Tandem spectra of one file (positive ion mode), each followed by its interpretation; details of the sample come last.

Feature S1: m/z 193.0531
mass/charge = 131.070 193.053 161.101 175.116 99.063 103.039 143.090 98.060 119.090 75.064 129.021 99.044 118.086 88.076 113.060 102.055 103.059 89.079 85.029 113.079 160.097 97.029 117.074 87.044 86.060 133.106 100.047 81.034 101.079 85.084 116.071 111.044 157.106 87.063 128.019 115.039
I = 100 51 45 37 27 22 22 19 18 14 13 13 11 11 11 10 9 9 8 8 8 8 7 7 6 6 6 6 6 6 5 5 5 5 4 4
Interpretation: Fragments with one fitting formula: 131.070 C6H11O3+, 116.071 C5H10NO2+, 113.060 C6H9O2+, 103.039 C4H7O3+, 99.044 C5H7O2+, 87.044 C4H7O2+, 85.029 C4H5O2+. No confident formula. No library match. It comes off at 39 s.

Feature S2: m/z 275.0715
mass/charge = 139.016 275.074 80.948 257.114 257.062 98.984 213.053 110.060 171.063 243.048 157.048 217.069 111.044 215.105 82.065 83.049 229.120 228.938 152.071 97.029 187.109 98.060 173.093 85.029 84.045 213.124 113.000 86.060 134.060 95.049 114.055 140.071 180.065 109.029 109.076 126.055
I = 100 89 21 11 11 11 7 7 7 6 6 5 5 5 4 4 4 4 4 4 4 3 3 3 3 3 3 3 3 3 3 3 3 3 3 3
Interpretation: Precursor loses H2O to 257.062. Fragments with one fitting formula: 110.060 C6H8NO+. Ranked ion formulas (unconfirmed): C8H20O6PS+ (48% of fragment height). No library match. It comes off at 39 s.

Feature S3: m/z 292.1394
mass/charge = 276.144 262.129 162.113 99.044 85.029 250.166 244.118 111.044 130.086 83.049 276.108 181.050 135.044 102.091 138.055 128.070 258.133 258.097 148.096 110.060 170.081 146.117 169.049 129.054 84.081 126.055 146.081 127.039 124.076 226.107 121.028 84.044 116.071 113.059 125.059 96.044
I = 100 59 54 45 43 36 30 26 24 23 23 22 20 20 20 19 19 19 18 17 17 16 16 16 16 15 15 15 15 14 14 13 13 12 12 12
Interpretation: Ion formula probably C12H22NO7+. (p = 0.88). It comes off at 44 s.
Assigned peaks: 83.049 = C5H7O+; 85.029 = C4H5O2+; 99.044 = C5H7O2+; 111.044 = C6H7O2+; 113.059 = C6H9O2+; 121.028 = C7H5O2+; 125.059 = C7H9O2+; 127.039 = C6H7O3+; 129.054 = C6H9O3+; 135.044 = C8H7O2+; 162.113 = C7H16NO3+; 170.081 = C8H12NO3+; 181.050 = C9H9O4+; 226.107 = C11H16NO4+ (CH6O3 lost); 244.118 = C11H18NO5+ (CH4O2 lost); 258.097 = C11H16NO6+ (CH6O lost); 262.129 = C11H20NO6+ (CH2O lost); 276.108 = C11H18NO7+ (CH4 lost)

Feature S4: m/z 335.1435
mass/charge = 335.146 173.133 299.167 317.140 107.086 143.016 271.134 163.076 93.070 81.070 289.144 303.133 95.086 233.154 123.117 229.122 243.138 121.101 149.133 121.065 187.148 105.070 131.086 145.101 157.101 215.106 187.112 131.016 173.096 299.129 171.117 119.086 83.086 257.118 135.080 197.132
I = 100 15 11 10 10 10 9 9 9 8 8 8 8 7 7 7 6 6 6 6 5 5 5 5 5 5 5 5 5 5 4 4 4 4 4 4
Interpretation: Precursor loses HCl to 299.167. Fragments with one fitting formula: 173.133 C13H17+, 171.117 C13H15+, 157.101 C12H13+, 149.133 C11H17+, 145.101 C11H13+, 135.080 C9H11O+, 131.086 C10H11+, 123.117 C9H15+, 121.101 C9H13+, 121.065 C8H9O+, 119.086 C9H11+, 107.086 C8H11+, 105.070 C8H9+, 95.086 C7H11+, 93.070 C7H9+, 83.086 C6H11+, 81.070 C6H9+. No confident formula. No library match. It comes off at 316 s.

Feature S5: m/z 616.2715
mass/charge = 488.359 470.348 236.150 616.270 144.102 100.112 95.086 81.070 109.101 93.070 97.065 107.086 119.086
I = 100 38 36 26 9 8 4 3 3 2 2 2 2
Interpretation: Fragments with one fitting formula: 144.102 C7H14NO2+, 100.112 C6H14N+. No confident formula. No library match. It comes off at 571 s.

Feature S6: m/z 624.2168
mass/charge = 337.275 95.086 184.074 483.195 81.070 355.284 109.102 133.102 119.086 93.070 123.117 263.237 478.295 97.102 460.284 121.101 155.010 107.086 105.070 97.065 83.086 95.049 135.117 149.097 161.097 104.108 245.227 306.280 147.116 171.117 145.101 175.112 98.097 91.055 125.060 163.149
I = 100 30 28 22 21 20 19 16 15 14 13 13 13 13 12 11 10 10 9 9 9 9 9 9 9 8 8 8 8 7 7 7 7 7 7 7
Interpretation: Fragments with one fitting formula: 171.117 C13H15+, 147.116 C11H15+, 145.101 C11H13+, 135.117 C10H15+, 133.102 C10H13+, 125.060 C7H9O2+, 123.117 C9H15+, 121.101 C9H13+, 119.086 C9H11+, 109.102 C8H13+, 107.086 C8H11+, 105.070 C8H9+, 104.108 C5H14NO+, 98.097 C6H12N+, 97.102 C7H13+, 97.065 C6H9O+, 95.086 C7H11+, 95.049 C6H7O+, 93.070 C7H9+, 91.055 C7H7+, 83.086 C6H11+, 81.070 C6H9+. No confident formula. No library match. It comes off at 585 s.

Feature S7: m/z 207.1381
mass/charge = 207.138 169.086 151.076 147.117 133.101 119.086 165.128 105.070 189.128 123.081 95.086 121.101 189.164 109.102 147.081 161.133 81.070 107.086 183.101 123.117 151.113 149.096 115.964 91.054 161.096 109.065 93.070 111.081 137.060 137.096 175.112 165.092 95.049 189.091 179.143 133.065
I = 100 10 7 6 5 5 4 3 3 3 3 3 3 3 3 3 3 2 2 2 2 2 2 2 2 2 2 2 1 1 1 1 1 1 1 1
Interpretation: Ion formula C13H19O2+; adduct and structure open. (p = 1.00). It comes off at 612 s.
Assigned peaks: 81.070 = C6H9+; 91.054 = C7H7+; 93.070 = C7H9+; 95.049 = C6H7O+; 95.086 = C7H11+; 105.070 = C8H9+; 107.086 = C8H11+; 109.065 = C7H9O+ (C6H10O lost); 109.102 = C8H13+ (C5H6O2 lost); 111.081 = C7H11O+ (C6H8O lost); 119.086 = C9H11+ (C4H8O2 lost); 121.101 = C9H13+ (C4H6O2 lost); 123.081 = C8H11O+ (C5H8O lost); 123.117 = C9H15+ (C4H4O2 lost); 133.065 = C9H9O+ (C4H10O lost); 133.101 = C10H13+ (C3H6O2 lost); 137.060 = C8H9O2+ (C5H10 lost); 137.096 = C9H13O+ (C4H6O lost); 147.081 = C10H11O+ (C3H8O lost); 147.117 = C11H15+ (C2H4O2 lost); 149.096 = C10H13O+ (C3H6O lost); 151.076 = C9H11O2+ (C4H8 lost); 151.113 = C10H15O+ (C3H4O lost); 161.096 = C11H13O+ (C2H6O lost); 161.133 = C12H17+ (CH2O2 lost); 165.092 = C10H13O2+ (C3H6 lost); 165.128 = C11H17O+ (C2H2O lost); 175.112 = C12H15O+ (CH4O lost); 179.143 = C12H19O+ (CO lost); 189.128 = C13H17O+ (H2O lost); 207.138 = precursor

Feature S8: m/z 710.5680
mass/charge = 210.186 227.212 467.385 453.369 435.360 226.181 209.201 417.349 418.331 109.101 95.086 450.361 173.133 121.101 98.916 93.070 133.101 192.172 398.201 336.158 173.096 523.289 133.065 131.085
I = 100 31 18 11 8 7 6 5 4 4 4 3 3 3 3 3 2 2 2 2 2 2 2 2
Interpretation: Ranked ion formulas (unconfirmed): C40H76N3O7+ (88% of fragment height). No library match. It comes off at 634 s.

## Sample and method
Source given for the study: environmental samples
Instrument: Q Exactive
Extract: solid phase extraction (PPL), methanol
Method: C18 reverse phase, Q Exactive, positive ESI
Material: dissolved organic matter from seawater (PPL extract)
Project: Lab ETNP 2017 and 2018
